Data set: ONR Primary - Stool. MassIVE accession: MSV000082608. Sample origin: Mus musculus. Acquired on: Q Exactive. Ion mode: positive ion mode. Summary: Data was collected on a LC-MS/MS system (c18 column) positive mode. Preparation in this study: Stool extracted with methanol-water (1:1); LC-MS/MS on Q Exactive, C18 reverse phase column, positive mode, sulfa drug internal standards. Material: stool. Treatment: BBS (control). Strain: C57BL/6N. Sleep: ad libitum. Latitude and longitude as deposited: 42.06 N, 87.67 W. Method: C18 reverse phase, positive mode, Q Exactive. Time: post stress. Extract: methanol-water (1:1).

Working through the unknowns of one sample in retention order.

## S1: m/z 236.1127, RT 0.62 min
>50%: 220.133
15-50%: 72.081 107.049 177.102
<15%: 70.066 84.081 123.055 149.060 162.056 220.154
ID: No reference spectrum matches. No confident formula. Low-mass fragments fit 84.081 C5H10N+, 72.081 C4H10N+, 70.066 C4H8N+.

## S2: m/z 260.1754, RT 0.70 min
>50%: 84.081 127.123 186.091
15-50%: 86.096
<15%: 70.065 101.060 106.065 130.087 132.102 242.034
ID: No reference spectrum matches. Ranked ion formulas (unconfirmed): C15H22N3O+ 0.82. The first would be C15H21N3O as [M+H]+. Assuming C15H22N3O+: fragment formulas: 186.091 C12H12NO+, 127.123 C7H15N2+, 106.065 C7H8N+, 86.096 C5H12N+, 84.081 C5H10N+, 70.065 C4H8N+.

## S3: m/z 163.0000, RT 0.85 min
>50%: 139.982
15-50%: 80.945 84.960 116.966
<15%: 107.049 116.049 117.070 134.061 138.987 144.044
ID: Likely inorganic or metal-containing ion.

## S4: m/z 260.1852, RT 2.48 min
>50%: 74.060 [C3H8NO+]
15-50%: 84.081 [C5H10N+] 86.097 [C5H12N+] 112.039 [C5H6NO2+] 120.081 [C8H10N+]
<15%: 72.081 [C4H10N+] 103.054 [C8H7+] 107.049 [C7H7O+] 131.049 [C9H7O+] 190.018
ID: Ion formula probably C13H26NO4+.

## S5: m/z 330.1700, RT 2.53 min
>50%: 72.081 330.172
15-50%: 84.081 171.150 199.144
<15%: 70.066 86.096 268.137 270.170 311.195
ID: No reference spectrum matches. No confident formula. Low-mass fragments fit 171.150 C9H19N2O+, 86.096 C5H12N+, 84.081 C5H10N+, 72.081 C4H10N+, 70.066 C4H8N+. Commonly read as 84.081 (lysine or pipecolate immonium), though other structures fit.

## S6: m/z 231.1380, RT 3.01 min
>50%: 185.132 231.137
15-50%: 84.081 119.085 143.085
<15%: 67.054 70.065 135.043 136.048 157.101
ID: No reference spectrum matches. No confident formula. Losses from the precursor: CH2O2 to 185.132. Low-mass fragments fit 157.101 C12H13+, 143.085 C11H11+, 119.085 C9H11+, 84.081 C5H10N+, 70.065 C4H8N+, 67.054 C5H7+. Commonly read as 84.081 (lysine or pipecolate immonium), 70.065 (proline immonium), though other structures fit.

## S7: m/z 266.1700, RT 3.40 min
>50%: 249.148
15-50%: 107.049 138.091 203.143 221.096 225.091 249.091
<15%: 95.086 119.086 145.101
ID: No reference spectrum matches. No confident formula. Low-mass fragments fit 145.101 C11H13+, 119.086 C9H11+, 95.086 C7H11+.

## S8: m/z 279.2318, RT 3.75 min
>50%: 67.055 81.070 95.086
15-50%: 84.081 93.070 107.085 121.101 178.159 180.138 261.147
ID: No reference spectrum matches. No confident formula. Low-mass fragments fit 121.101 C9H13+, 107.085 C8H11+, 95.086 C7H11+, 93.070 C7H9+, 81.070 C6H9+, 67.055 C5H7+.

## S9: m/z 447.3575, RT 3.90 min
>50%: 394.310 [C27H40NO+ (2 H2O + NH3 lost)] 412.321 [C27H42NO2+ (H2O + NH3 lost)] 447.358 [C27H47N2O3+ (precursor)]
15-50%: 112.076 [C6H10NO+] 411.337 [C27H43N2O+ (2 H2O lost)] 429.348 [C27H45N2O2+ (H2O lost)]
<15%: 114.092 [C6H12NO+] 395.314 413.325 430.332 [C27H44NO3+ (NH3 lost)]
ID: [M+H-H2O]+ of C27H48N2O4; best candidate, uncertain: 1,3-diaminopropane-CA, CC(CCC(=O)NCCCN)C1CCC2C3C(O)CC4CC(O)CCC4(C)C3CC(O)C12C. Class: Steroids and steroid derivatives.
Structure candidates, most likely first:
1,3-diaminopropane-CA, CC(CCC(=O)NCCCN)C1CCC2C3C(O)CC4CC(O)CCC4(C)C3CC(O)C12C as [M+H-H2O]+ (0.61)
CC(CCC(=O)NCCCN)C1CCC2C3CCC4CC(=O)CCC4(C)C3CC(O)C12C as [M+H]+ (in silico) (0.03)
none of these (0.36)

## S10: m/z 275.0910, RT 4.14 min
>50%: 121.065 [C8H9O+] 149.060 [C9H9O2+]
<15%: 107.049 [C7H7O+] 127.039 [C6H7O3+] 153.054 [C8H9O3+] 163.039 [C9H7O3+] 181.049 [C9H9O4+ (C6H6O lost)] 191.070 [C11H11O3+ (C4H4O2 lost)] 257.080 [C15H13O4+ (H2O lost)] 275.091 [C15H15O5+ (precursor)]
ID: [M+H]+ of C15H14O5; a weak lead is 5'-Hydroxy-O-desmethylangolensin, CC(C(=O)c1cc(O)c(O)cc1O)c1ccc(O)cc1 or something close to it. Class: Stilbenes.
Structure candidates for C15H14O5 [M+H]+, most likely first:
6'-Hydroxy-O-desmethylangolensin, CC(C(=O)c1c(O)cc(O)cc1O)c1ccc(O)cc1 (0.27)
3'-Hydroxy-O-desmethylangolensin, CC(C(=O)c1ccc(O)c(O)c1O)c1ccc(O)cc1 (0.17)
5'-Hydroxy-O-desmethylangolensin, CC(C(=O)c1cc(O)c(O)cc1O)c1ccc(O)cc1 (0.14)
2,5-dihydroxy-4-[1-(4-hydroxyphenyl)ethyl]benzoic acid, CC(c1ccc(O)cc1)c1cc(O)c(C(=O)O)cc1O (0.04)
none of these (0.38)

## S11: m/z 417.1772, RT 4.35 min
>50%: 417.179 [C23H26N2NaO4+ (precursor)]
15-50%: 124.039 [C6H6NO2+]
<15%: 81.070 [C6H9+] 107.085 [C8H11+] 109.101 [C8H13+] 121.101 [C9H13+] 145.101 [C11H13+] 167.070 [C9H11O3+] 181.049 [C9H9O4+] 381.315
ID: Ion formula probably C23H26N2NaO4+. A better scan would help confirm this.

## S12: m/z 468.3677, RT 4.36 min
>50%: 158.118 [C8H16NO2+] 397.311 [C27H41O2+ (H9NO3 lost)]
15-50%: 109.102 [C8H13+] 159.117 [C12H15+] 415.323
<15%: 95.086 [C7H11+] 107.086 [C8H11+] 121.101 [C9H13+] 145.102 [C11H13+] 379.302
ID: Ion formula probably C27H50NO5+. Class: Steroids and steroid derivatives.

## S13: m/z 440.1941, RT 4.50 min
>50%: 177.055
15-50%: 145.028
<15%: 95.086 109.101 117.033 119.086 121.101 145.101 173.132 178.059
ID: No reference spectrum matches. Ranked ion formulas (unconfirmed): C20H31N3O6P+ 0.16. Low-mass fragments fit 173.132 C13H17+, 145.101 C11H13+, 121.101 C9H13+, 119.086 C9H11+, 109.101 C8H13+, 95.086 C7H11+.

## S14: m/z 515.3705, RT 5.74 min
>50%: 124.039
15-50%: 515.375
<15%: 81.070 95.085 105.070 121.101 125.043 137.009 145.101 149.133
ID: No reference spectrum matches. No confident formula. Low-mass fragments fit 149.133 C11H17+, 124.039 C6H6NO2+, 121.101 C9H13+, 95.085 C7H11+.

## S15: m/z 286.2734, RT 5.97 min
>50%: 286.274 [C17H36NO2+ (precursor)]
15-50%: 256.263 [C16H34NO+ (CH2O lost)] 268.265
<15%: 56.050 [C3H6N+] 60.045 [C2H6NO+] 71.086 [C5H11+] 95.086 [C7H11+] 149.142 240.270 240.910
ID: Ion C17H36NO2+, likely [M+H]+ of C17H35NO2; structure open.
Structure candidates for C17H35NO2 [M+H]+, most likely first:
3-dehydro-15-methylhexadecasphinganine, CC(C)CCCCCCCCCCCC(=O)C(N)CO (0.14)
2-amino-1-hydroxyheptadecan-3-one, CCCCCCCCCCCCCCC(=O)C(N)CO (0.04)
none of these (0.82)
